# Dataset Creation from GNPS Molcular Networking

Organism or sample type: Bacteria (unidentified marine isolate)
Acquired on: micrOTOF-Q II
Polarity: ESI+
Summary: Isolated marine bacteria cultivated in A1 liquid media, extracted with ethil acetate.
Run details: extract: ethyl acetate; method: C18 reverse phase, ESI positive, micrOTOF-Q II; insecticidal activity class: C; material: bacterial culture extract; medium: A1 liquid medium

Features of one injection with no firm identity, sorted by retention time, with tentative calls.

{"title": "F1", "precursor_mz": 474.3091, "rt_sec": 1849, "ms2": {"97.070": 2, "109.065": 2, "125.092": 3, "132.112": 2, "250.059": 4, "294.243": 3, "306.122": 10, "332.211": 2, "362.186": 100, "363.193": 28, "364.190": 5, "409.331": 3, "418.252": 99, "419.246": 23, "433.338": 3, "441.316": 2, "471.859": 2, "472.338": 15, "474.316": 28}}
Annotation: Best ion formula, uncertain: C28H45NO3P+. (p = 0.53).
Peak assignments: 306.122 C16H21NO3P+; 362.186 C20H29NO3P+; 418.252 C24H37NO3P+ (C4H8 lost); 474.316 C28H45NO3P+ (precursor)
Chance of each structure for C28H44NO3P [M+H]+: CC(C)(C)c1ccc(OP(N)(=O)Oc2ccc(C(C)(C)C)cc2C(C)(C)C)c(C(C)(C)C)c1 (in silico) (0.13); other (0.87)

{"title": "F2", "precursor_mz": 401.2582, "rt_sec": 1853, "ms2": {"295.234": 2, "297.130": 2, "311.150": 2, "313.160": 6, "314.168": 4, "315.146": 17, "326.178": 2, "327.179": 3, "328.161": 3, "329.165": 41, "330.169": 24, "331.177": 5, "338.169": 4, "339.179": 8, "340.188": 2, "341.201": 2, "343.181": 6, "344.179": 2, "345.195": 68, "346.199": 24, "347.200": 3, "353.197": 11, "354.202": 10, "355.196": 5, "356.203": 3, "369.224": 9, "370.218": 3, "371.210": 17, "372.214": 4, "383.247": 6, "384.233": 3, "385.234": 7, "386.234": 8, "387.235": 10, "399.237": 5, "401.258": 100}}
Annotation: Best ion formula, uncertain: C27H33N2O+. (p = 0.51).
Peak assignments: 313.160 C23H21O+ (C4H12N2 lost); 315.146 C21H19N2O+ (C6H14 lost); 329.165 C22H21N2O+ (C5H12 lost); 331.177 C22H23N2O+ (C5H10 lost); 343.181 C23H23N2O+ (C4H10 lost); 345.195 C23H25N2O+ (C4H8 lost); 353.197 C25H25N2+ (C2H8O lost); 370.218 C26H28NO+ (CH5N lost); 371.210 C25H27N2O+ (C2H6 lost); 383.247 C27H31N2+ (H2O lost); 384.233 C27H30NO+ (NH3 lost); 401.258 C27H33N2O+ (precursor)

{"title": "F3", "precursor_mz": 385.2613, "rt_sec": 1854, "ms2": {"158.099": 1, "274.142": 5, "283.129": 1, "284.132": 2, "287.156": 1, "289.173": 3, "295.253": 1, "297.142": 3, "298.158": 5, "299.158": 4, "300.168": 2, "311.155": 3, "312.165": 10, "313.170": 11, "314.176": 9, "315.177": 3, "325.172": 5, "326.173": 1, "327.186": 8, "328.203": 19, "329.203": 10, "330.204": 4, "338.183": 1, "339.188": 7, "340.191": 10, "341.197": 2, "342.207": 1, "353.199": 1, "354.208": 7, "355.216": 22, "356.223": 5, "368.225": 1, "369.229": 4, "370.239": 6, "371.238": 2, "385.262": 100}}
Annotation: [M]+ of C27H33N2; best candidate, uncertain: Brilliant Green Cation, CCN(CC)c1ccc(C(=C2C=CC(=[N+](CC)CC)C=C2)c2ccccc2)cc1. (p = 0.57).
Peak assignments: 287.156 C20H19N2+ (C7H14 lost); 298.158 C22H20N+ (C5H13N lost); 313.170 C22H21N2+ (C5H12 lost); 327.186 C23H23N2+ (C4H10 lost); 328.203 C24H26N+ (C3H7N lost); 329.203 C23H25N2+ (C4H8 lost); 355.216 C25H27N2+ (C2H6 lost); 369.229 C26H29N2+ (CH4 lost); 385.262 C27H33N2+ (precursor)
